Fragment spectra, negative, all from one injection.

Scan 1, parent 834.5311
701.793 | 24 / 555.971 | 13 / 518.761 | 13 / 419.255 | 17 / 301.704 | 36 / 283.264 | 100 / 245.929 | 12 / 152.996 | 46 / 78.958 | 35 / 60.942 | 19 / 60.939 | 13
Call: Ion formula probably C46H77NO10P-. Retention time: 17.4 min.

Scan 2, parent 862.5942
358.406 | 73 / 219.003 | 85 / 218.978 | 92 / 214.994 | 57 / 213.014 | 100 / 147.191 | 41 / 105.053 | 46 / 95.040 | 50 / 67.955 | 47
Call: Ion formula probably C49H85NO9P-. A better scan would help confirm this. The spectrum may be mixed. Retention time: 18.1 min.

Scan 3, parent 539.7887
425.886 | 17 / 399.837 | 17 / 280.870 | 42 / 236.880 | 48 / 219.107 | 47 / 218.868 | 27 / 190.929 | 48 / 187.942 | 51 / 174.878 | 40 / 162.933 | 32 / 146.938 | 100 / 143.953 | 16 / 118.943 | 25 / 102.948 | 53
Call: Reads as inorganic or metal-containing ion. Retention time: 17.5 min.

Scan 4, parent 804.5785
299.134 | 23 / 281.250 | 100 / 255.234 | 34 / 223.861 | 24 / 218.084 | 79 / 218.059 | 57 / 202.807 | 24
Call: Probably PC 34:1, C42H82NO8P, as [M+HCOO]-. A better scan would help confirm this. Retention time: 18.0 min.
Assigned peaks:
  m/z 281.250 C18H33O2-
  m/z 255.234 C16H31O2-
  m/z 218.059 C12H10O4-•

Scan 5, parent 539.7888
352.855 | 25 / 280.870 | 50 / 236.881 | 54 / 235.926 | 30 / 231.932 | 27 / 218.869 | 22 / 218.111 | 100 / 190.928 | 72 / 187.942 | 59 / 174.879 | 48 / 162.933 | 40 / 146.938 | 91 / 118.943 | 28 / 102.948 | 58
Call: Reads as inorganic or metal-containing ion. Retention time: 17.4 min.

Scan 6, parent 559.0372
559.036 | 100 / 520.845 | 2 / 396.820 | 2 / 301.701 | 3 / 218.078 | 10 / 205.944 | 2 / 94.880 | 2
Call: Reads as inorganic or metal-containing ion. Retention time: 19.7 min.

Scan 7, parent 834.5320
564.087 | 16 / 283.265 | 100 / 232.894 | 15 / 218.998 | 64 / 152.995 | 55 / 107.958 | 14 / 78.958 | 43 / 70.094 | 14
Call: The ion is C46H77NO10P-. A better scan would help confirm this. Retention time: 18.0 min.

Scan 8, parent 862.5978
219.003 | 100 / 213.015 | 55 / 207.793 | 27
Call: Ion formula probably C49H85NO9P-. The spectrum may be mixed. Retention time: 19.6 min.

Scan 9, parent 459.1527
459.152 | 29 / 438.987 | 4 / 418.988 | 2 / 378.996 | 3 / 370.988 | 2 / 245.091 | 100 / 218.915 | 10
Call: Tentative formulas, best first: C21H23N4O8- 0.12. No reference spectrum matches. Retention time: 17.5 min.

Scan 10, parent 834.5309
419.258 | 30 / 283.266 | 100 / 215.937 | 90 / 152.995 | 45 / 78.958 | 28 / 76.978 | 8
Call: The ion is C46H77NO10P-. A better scan would help confirm this. Retention time: 17.6 min.

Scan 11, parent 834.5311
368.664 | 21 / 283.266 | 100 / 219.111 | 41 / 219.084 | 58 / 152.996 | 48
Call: Likely formula C46H78NO10P ([M-H]-, ion C46H77NO10P-). Likely class: Glycerophospholipids. A better scan would help confirm this. Retention time: 18.3 min.
Assigned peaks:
  m/z 283.266 C18H35O2-
  m/z 152.996 C3H6O5P-

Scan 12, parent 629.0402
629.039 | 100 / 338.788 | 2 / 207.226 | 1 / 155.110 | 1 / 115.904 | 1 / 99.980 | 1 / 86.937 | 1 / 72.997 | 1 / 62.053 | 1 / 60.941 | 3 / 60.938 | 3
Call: Reads as inorganic or metal-containing ion. Retention time: 19.7 min.

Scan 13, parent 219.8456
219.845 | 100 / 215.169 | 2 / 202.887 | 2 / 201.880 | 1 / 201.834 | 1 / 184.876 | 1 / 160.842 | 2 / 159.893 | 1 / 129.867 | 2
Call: Reads as inorganic or metal-containing ion. Retention time: 19.7 min.

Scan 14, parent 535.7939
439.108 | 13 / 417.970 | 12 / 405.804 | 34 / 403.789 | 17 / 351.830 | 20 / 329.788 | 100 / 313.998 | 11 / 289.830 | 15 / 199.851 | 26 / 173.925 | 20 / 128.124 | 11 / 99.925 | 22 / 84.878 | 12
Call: Reads as inorganic or metal-containing ion. Retention time: 17.6 min.

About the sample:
Species: Danio rerio
Acquired on: Thermo Q Exactive HF-X Orbitrap
Time: 4 weeks
Method: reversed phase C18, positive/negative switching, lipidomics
Material: muscle
Genotype: wild type
Sample: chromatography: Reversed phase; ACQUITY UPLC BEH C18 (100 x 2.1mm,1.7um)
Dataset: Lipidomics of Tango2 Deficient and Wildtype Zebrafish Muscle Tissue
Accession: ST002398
